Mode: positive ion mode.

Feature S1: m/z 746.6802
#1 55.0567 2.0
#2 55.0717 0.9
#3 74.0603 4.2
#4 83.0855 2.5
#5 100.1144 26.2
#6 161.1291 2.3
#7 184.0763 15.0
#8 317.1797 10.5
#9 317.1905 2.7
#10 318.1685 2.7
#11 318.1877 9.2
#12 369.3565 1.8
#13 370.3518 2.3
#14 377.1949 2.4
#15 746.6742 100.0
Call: Small ions: 83.0855 C6H11+, 74.0603 C3H8NO+. tR 10.6 min.

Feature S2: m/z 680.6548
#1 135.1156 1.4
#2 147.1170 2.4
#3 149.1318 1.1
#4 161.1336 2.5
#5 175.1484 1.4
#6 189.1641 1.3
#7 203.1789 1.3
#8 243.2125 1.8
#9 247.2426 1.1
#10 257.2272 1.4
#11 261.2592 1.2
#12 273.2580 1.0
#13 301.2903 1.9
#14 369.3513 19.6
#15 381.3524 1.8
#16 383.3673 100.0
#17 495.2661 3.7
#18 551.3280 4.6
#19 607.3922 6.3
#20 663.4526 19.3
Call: Formula candidates: C43H86NO4+, score 0.26. tR 10.9 min.

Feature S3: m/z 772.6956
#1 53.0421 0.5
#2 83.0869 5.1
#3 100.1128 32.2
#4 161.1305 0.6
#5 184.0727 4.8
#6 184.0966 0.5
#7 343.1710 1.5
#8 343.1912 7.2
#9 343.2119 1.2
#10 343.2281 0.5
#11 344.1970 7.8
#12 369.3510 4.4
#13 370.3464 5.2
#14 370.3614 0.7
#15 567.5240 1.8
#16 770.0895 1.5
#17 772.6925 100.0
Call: Small ions: 100.1128 C6H14N+, 83.0869 C6H11+. tR 10.7 min.

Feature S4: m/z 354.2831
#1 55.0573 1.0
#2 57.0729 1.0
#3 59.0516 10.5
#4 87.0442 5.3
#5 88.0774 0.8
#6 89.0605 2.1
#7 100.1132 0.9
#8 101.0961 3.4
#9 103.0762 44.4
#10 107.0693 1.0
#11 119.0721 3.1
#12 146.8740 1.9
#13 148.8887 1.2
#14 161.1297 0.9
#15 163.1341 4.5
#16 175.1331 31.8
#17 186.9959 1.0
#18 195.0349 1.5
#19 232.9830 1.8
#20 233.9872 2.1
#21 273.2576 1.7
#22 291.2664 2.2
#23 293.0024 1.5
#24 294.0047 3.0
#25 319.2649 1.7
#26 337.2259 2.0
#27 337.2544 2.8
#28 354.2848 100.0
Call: [M+NH4]+ of C17H36O6; a weak lead is CCCCOCCOCCOCOCCOCCOCCCC or something close to it. Likely class: Organooxygen compounds. tR 11.1 min.
Ranked candidates for C17H36O6 [M+NH4]+: CCCCOCCOCCOCOCCOCCOCCCC: 36%; something else: 64%

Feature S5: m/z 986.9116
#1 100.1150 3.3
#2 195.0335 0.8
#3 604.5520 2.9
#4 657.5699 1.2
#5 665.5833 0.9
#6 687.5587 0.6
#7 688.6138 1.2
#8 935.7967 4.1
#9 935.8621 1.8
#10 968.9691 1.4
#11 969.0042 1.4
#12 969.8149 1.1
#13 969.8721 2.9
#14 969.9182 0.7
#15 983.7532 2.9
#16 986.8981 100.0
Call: Best ion formula, uncertain: C63H120NO6+. tR 10.9 min.

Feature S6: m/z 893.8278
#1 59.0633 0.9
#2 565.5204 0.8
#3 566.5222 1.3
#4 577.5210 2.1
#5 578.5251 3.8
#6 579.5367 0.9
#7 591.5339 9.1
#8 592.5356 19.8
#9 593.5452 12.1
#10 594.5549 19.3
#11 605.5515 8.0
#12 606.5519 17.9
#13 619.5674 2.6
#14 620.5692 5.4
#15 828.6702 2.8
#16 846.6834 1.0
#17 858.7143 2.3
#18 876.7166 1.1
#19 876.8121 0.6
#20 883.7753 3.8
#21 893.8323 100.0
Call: Best ion formula, uncertain: C55H109N2O6+. Another ion of the same compound would help confirm this. tR 10.9 min.

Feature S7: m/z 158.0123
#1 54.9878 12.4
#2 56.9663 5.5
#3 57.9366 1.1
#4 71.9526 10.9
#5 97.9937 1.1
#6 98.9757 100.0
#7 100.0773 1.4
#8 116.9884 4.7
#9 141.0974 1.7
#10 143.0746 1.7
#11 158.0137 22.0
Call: Reads as inorganic or metal-containing ion. tR 11.1 min.

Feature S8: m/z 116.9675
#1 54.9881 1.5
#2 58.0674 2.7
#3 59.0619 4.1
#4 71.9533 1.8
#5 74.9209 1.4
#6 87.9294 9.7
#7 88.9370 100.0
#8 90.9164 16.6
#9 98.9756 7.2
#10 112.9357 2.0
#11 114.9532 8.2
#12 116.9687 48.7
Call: Reads as inorganic or metal-containing ion. tR 11.2 min.

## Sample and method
Organism: Homo sapiens
Treatment: electroconvulsive therapy
Material: blood plasma
Clinical group: treatment-resistant depression
Method: QTOF positive mode
Time: baseline before first ECT
Title: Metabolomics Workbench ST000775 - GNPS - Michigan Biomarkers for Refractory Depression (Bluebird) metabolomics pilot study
